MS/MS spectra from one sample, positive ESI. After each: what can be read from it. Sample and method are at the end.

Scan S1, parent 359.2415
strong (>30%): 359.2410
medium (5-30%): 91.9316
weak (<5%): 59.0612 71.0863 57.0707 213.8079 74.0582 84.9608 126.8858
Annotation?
The ion is C17H36NaO6+. Another ion of the same compound would help confirm this. Retention time: 360 s.

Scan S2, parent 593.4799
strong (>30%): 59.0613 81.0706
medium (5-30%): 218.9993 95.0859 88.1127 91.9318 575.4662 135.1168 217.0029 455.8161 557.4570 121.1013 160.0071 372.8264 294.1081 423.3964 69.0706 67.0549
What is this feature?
Best ion formula, uncertain: C36H65O6+. Another ion of the same compound would help confirm this. Some main peaks are unassigned, so the spectrum may be mixed. Retention time: 360 s.

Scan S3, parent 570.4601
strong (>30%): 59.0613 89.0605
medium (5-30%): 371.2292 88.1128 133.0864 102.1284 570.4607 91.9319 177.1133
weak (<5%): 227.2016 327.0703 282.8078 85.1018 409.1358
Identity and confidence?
Small ions: 102.1284 C6H16N+, 89.0605 C4H9O2+, 88.1128 C5H14N+, 59.0613 C2H7N2+. Often a marker: 89.0605 (polyethylene glycol unit); isomers are possible. No confident formula. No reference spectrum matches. Retention time: 362 s.

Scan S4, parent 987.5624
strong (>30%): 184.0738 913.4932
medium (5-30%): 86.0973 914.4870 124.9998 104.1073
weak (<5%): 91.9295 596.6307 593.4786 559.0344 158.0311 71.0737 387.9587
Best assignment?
Small ions: 104.1073 C5H14NO+, 86.0973 C5H12N+. No confident formula. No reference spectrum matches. Retention time: 363 s.

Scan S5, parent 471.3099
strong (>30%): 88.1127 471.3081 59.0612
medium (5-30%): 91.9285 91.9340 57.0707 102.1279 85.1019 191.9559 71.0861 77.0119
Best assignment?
Small ions: 102.1279 C6H16N+, 88.1127 C5H14N+, 85.1019 C6H13+, 71.0861 C5H11+, 59.0612 C2H7N2+, 57.0707 C4H9+. No confident formula. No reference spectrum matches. Retention time: 365 s.

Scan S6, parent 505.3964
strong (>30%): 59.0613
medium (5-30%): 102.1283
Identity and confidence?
Small ions: 102.1283 C6H16N+, 59.0613 C2H7N2+. Tentative formulas, best first: C30H53N2O4+ (score 0.12, explains 75%). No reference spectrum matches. Retention time: 365 s.

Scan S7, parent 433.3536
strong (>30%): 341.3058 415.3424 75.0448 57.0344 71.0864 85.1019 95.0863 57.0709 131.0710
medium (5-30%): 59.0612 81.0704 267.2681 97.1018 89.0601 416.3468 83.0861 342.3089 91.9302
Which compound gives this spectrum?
[M+H]+ of C24H48O6; a weak lead is 3-(2,3-Dihydroxypropoxy)-2-hydroxypropyl stearate, CCCCCCCCCCCCCCCCCC(=O)OCC(O)COCC(O)CO or something close to it. Likely class: Glycerolipids. Retention time: 366 s.
Assigned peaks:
415.3424 = C24H47O5+ (loss of H2O)
341.3058 = C21H41O3+ (loss of C3H8O3)
267.2681 = C18H35O+
131.0710 = C6H11O3+
97.1018 = C7H13+
95.0863 = C7H11+
85.1019 = C6H13+
83.0861 = C6H11+
81.0704 = C6H9+
75.0448 = C3H7O2+
71.0864 = C5H11+
57.0709 = C4H9+
57.0344 = C3H5O+
Possible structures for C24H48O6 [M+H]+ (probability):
3-(2,3-Dihydroxypropoxy)-2-hydroxypropyl stearate, CCCCCCCCCCCCCCCCCC(=O)OCC(O)COCC(O)CO 0.57
[2-(2,3-dihydroxypropoxy)-3-hydroxypropyl] octadecanoate, CCCCCCCCCCCCCCCCCC(=O)OCC(CO)OCC(O)CO 0.07
CCCCCCCCCCCCCCCCCC(=O)OC(CO)COCC(O)CO 0.06
CC(C)CCCCCCCCCCCCCCC(=O)OCC(O)COCC(O)CO 0.03
not listed 0.27

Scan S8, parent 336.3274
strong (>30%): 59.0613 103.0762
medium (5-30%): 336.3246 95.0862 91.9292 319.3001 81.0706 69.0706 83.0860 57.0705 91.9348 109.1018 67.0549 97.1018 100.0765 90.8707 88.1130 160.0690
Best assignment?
The ion is C22H42NO+. A better scan would help confirm this. Some main peaks are unassigned, so the spectrum may be mixed. Retention time: 367 s.

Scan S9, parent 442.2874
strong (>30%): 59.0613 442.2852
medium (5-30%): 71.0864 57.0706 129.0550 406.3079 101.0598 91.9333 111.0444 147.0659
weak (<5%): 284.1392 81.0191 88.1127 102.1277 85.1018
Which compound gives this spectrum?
Small ions: 71.0864 C5H11+, 59.0613 C2H7N2+, 57.0706 C4H9+. No confident formula. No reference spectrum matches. Retention time: 368 s.

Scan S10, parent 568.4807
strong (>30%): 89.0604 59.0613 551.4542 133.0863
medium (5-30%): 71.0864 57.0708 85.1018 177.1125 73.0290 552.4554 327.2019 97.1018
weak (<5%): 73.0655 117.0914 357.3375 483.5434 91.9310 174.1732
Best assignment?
[M+NH4]+ of C30H62O8; a weak lead is CCCCCCCCCCCCCCCCOCCOCCOCCOCCOCCOCCOCCO or something close to it. Retention time: 368 s.
Assigned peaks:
551.4542 = C30H63O8+ (loss of NH3)
327.2019 = C14H31O8+
117.0914 = C6H13O2+
97.1018 = C7H13+
85.1018 = C6H13+
73.0655 = C4H9O+
73.0290 = C3H5O2+
71.0864 = C5H11+
57.0708 = C4H9+
Possible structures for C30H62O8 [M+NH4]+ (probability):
CCCCCCCCCCCCCCCCOCCOCCOCCOCCOCCOCCOCCO 0.60
not listed 0.40

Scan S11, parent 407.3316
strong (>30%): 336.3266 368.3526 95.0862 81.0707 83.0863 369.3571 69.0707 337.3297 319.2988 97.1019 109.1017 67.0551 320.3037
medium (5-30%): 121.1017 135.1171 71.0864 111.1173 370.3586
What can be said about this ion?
Small ions: 135.1171 C10H15+, 121.1017 C9H13+, 111.1173 C8H15+, 109.1017 C8H13+, 97.1019 C7H13+, 95.0862 C7H11+, 83.0863 C6H11+, 81.0707 C6H9+, 71.0864 C5H11+, 69.0707 C5H9+, 67.0551 C5H7+. No confident formula. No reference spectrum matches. Retention time: 369 s.

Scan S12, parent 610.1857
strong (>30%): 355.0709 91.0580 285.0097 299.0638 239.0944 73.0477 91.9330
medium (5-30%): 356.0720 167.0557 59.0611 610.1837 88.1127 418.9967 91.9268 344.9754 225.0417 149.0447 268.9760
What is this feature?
Reads as siloxane background ion. Retention time: 371 s.

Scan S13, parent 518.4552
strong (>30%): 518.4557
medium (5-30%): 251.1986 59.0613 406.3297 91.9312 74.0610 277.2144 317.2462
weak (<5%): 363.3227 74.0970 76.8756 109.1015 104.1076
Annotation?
Small ions: 109.1015 C8H13+, 104.1076 C5H14NO+, 74.0970 C4H12N+, 74.0610 C3H8NO+, 59.0613 C2H7N2+. No confident formula. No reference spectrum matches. Retention time: 374 s.

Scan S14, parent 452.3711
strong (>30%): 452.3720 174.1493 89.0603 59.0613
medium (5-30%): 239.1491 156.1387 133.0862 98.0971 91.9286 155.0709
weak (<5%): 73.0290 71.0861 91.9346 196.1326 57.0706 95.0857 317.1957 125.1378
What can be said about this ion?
Likely formula C25H51NO4 ([M+Na]+, ion C25H51NNaO4+). Likely class: Fatty Acyls. Another ion of the same compound would help confirm this. Retention time: 374 s.
Assigned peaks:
452.3720 = C25H51NNaO4+ (precursor)
196.1326 = C9H19NNaO2+
174.1493 = C9H20NO2+
156.1387 = C9H18NO+
155.0709 = C8H11O3+
98.0971 = C6H12N+
95.0857 = C7H11+
73.0290 = C3H5O2+
71.0861 = C5H11+
57.0706 = C4H9+

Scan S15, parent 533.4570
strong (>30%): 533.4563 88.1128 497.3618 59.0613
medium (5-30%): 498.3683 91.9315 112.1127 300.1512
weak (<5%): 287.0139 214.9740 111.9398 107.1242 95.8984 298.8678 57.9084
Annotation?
Best ion formula, uncertain: C32H62NaO4+. Another ion of the same compound would help confirm this. Some main peaks are unassigned, so the spectrum may be mixed. Retention time: 374 s.

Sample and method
Organism: Homo sapiens
Mass spectrometer: Q-Exactive
Preparation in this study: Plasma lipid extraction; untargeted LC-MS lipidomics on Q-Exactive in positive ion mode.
Sample metadata: clinical group: early-stage lung cancer; method: positive mode LC-MS, Q-Exactive; material: plasma
Dataset: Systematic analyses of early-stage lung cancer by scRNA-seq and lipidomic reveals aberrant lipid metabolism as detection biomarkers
